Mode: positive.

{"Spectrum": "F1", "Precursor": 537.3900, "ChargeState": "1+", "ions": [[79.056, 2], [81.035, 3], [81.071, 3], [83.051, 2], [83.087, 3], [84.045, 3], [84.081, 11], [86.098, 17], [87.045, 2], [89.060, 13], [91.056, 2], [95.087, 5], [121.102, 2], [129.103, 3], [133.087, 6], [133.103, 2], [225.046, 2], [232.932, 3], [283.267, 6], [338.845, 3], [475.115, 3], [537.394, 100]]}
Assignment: By mass alone: 129.103 C6H13N2O+, 121.102 C9H13+, 89.060 C4H9O2+, 84.081 C5H10N+. Commonly read as 89.060 (polyethylene glycol unit), 84.081 (lysine or pipecolate immonium), though other structures fit. RT 7.8 min.

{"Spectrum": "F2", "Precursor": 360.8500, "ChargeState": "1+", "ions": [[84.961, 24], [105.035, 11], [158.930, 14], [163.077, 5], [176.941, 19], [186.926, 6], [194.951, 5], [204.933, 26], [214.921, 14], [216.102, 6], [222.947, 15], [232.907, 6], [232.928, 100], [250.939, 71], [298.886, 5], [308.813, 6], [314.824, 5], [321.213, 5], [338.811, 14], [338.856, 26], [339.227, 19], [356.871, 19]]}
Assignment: Likely inorganic or metal-containing ion. RT 7.9 min.

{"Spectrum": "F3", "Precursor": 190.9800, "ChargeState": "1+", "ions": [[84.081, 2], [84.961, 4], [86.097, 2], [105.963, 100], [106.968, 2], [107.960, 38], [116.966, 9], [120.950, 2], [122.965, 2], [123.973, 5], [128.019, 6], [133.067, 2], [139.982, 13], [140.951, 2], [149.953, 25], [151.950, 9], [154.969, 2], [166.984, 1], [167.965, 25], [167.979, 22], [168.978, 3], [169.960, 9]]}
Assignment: Likely inorganic or metal-containing ion. RT 7.9 min.

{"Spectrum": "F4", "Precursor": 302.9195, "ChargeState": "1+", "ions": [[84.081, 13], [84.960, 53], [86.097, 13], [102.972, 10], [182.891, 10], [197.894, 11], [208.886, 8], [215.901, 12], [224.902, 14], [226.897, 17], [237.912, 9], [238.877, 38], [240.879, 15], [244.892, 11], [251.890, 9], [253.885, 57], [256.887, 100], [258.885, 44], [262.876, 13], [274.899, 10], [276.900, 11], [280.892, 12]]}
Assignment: Likely inorganic or metal-containing ion. RT 7.9 min.

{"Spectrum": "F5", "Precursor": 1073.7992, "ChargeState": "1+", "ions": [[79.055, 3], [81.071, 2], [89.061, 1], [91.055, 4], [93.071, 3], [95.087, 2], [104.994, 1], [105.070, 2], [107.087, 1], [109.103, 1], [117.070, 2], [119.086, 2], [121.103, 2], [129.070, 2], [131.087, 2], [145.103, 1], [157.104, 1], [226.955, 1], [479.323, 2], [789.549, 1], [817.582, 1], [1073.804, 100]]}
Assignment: Ion formula probably C68H105N4O6+. RT 7.7 min.
Fragment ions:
79.055 = C6H7+
81.071 = C6H9+
91.055 = C7H7+
105.070 = C8H9+
117.070 = C9H9+
119.086 = C9H11+
129.070 = C10H9+
479.323 = C25H43N4O5+
789.549 = C53H73O5+
817.582 = C49H77N4O6+
1073.804 = precursor

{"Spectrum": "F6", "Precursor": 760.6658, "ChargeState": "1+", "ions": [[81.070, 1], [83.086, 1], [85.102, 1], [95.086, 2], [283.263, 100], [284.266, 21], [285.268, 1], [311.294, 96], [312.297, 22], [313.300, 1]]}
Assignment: [M+NH4]+ of C44H86O8; probably CCCCCCCCCCCCCCCCCC(=O)OCCOCCOCCOCCOCCOC(=O)CCCCCCCCCCCCCCC or a near isomer. Class: Glycerolipids. RT 7.6 min.
Ranked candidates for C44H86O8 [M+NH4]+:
CCCCCCCCCCCCCCCCCC(=O)OCCOCCOCCOCCOCCOC(=O)CCCCCCCCCCCCCCC (0.78)
something else (0.22)
Fragment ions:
283.263 = C18H35O2+
311.294 = C20H39O2+

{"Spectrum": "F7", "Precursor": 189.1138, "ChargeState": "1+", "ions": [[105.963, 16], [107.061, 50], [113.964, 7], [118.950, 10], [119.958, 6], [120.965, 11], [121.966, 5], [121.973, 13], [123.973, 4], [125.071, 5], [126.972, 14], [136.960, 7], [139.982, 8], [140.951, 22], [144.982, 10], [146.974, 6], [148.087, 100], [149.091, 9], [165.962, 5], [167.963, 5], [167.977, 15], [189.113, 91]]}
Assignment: Ion formula probably C10H13N4+. This spectrum alone may not be enough to confirm it. RT 7.8 min.
Fragment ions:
107.061 = C6H7N2+ loss of C4H6N2
148.087 = C8H10N3+ loss of C2H3N
189.113 = precursor

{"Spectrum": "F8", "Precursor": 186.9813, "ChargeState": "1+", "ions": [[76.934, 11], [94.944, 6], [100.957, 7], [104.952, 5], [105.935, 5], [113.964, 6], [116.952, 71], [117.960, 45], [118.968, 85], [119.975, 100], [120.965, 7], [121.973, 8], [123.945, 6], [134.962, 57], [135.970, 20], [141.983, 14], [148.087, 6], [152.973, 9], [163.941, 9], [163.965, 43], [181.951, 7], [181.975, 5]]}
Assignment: Likely inorganic or metal-containing ion. RT 7.8 min.

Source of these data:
Organism: Homo sapiens
Instrument: Q Exactive
Preparation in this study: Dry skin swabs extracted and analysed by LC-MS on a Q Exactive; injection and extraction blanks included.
Sample: clinical group: post rupture; material: skin swab, left hip (dry swab); time: 18 days since placement
Project: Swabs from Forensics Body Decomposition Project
